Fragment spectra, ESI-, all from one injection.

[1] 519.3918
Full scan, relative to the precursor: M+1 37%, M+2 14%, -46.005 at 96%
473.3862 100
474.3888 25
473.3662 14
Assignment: Neutral losses: CH2O2 to 473.3862. Ion formula probably C28H55O8-. Confidence 0.72. Elutes at 9.3 min.

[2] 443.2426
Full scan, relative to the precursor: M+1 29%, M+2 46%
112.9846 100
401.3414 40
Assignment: The ion is C26H35O6-. This scan alone may not settle the call. Some main peaks are unassigned, so the spectrum may be mixed. Elutes at 9.3 min.

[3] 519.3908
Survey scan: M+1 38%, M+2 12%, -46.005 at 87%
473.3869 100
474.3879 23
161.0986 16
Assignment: Ion formula probably C28H55O8-. Confidence 0.81. Elutes at 9.3 min.

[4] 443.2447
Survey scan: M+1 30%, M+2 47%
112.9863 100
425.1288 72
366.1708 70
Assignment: The ion is C26H35O6-. This scan alone may not settle the call. Some main peaks are unassigned, so the spectrum may be mixed. Elutes at 9.4 min.

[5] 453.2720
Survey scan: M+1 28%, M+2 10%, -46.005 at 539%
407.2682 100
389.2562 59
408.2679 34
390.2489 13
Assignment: Neutral losses: CH2O2 + H2O to 389.2562. Ion formula probably C21H41O10-. Another ion of the same compound would help confirm this. Elutes at 9.4 min.

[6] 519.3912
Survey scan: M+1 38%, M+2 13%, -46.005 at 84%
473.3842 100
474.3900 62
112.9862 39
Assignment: Neutral losses: CH2O2 to 473.3842. The ion is C28H55O8-. This scan alone may not settle the call. Elutes at 9.4 min.

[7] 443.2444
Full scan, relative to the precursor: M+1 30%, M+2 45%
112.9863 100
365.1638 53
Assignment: The ion is C26H35O6-. This scan alone may not settle the call. Some main peaks are unassigned, so the spectrum may be mixed. Elutes at 9.4 min.

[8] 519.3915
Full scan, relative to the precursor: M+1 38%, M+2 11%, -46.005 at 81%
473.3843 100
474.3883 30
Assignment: Neutral losses: CH2O2 to 473.3843. Ion formula probably C28H55O8-. Confidence 0.72. Elutes at 9.4 min.

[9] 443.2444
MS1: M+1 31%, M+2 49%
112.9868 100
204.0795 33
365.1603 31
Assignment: The ion is C26H35O6-. This scan alone may not settle the call. Elutes at 9.4 min.

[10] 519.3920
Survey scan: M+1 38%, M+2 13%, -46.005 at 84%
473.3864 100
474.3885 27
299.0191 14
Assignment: Neutral losses: CH2O2 to 473.3864. Ion formula probably C28H55O8-. Confidence 0.79. Elutes at 9.4 min.

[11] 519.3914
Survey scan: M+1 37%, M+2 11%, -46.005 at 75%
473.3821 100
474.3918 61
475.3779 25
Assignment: The ion is C28H55O8-. This scan alone may not settle the call. Elutes at 9.4 min.

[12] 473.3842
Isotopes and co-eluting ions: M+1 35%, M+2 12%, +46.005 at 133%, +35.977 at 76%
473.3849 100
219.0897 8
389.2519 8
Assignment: Ion formula probably C27H53O6-. Another ion of the same compound would help confirm this. Elutes at 9.5 min.

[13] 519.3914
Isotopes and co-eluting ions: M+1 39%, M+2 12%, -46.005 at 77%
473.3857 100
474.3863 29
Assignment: Neutral losses: CH2O2 to 473.3857. Ion formula probably C28H55O8-. Confidence 0.72. Elutes at 9.5 min.

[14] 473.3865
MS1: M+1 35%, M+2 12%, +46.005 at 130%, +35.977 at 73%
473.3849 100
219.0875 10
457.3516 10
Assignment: Ion formula probably C27H53O6-. Another ion of the same compound would help confirm this. Confidence 0.58. Elutes at 9.5 min.

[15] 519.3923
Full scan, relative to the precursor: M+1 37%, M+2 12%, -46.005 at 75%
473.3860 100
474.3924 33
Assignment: Neutral losses: CH2O2 to 473.3860. Ion formula probably C28H55O8-. Confidence 0.72. Elutes at 9.6 min.

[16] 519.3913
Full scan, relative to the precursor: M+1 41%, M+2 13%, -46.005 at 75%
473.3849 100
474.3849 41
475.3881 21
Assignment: Neutral losses: CH2O2 to 473.3849. The ion is C28H55O8-. This scan alone may not settle the call. Confidence 0.95. Elutes at 9.6 min.

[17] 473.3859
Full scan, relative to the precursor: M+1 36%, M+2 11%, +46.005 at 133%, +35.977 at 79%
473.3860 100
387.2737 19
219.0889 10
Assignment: Ion formula probably C27H53O6-. Another ion of the same compound would help confirm this. Elutes at 9.6 min.

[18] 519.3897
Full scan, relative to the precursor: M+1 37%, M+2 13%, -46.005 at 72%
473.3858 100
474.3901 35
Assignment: Ion formula probably C28H55O8-. Confidence 0.72. Elutes at 9.6 min.

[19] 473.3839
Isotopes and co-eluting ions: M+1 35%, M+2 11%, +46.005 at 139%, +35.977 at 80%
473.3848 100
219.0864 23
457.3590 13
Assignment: Ion formula probably C27H53O6-. Another ion of the same compound would help confirm this. Elutes at 9.6 min.

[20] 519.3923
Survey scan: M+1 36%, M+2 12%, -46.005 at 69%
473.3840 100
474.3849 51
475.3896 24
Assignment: The ion is C28H55O8-. This scan alone may not settle the call. Confidence 0.94. Elutes at 9.7 min.

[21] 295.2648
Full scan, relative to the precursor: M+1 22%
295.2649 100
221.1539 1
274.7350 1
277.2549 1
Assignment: Neutral losses: H2O to 277.2549. The ion is C19H35O2-. Elutes at 9.7 min.

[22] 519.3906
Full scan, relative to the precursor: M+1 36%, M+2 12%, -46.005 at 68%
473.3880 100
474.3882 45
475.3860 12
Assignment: The ion is C28H55O8-. This scan alone may not settle the call. Elutes at 9.7 min.

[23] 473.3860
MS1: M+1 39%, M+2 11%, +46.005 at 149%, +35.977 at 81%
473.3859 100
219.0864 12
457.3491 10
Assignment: Ion formula probably C27H53O6-. Another ion of the same compound would help confirm this. Elutes at 9.7 min.

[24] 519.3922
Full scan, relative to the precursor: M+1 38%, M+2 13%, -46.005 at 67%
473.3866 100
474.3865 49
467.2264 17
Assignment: Neutral losses: CH2O2 to 473.3866. Ion formula probably C28H55O8-. Confidence 0.67. Elutes at 9.8 min.

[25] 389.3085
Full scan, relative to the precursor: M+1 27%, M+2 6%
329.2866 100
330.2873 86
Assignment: Neutral losses: C2H4O2 to 329.2866. The ion is C25H41O3-. This scan alone may not settle the call. Elutes at 9.9 min.

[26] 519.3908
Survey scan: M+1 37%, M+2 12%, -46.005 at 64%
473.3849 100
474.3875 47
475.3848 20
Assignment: Neutral losses: CH2O2 to 473.3849. The ion is C28H55O8-. This scan alone may not settle the call. Confidence 0.91. Elutes at 9.9 min.

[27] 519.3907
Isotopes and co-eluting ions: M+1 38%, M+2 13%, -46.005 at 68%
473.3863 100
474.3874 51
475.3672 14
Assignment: Neutral losses: CH2O2 to 473.3863. The ion is C28H55O8-. This scan alone may not settle the call. Confidence 0.91. Elutes at 9.9 min.

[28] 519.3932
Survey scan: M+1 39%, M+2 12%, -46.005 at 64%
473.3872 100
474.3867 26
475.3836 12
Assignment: Neutral losses: CH2O2 to 473.3872. Ion formula probably C28H55O8-. Elutes at 9.9 min.

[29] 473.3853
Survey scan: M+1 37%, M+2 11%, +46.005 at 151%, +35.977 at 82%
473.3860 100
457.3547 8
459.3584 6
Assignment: Ion formula probably C27H53O6-. Another ion of the same compound would help confirm this. Confidence 0.68. Elutes at 10.0 min.

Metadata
Mass spectrometer: Bruker timsTOF
Study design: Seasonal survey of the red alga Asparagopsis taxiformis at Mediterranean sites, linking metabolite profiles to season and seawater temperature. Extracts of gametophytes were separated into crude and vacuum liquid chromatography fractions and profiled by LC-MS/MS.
Run type: blank
Data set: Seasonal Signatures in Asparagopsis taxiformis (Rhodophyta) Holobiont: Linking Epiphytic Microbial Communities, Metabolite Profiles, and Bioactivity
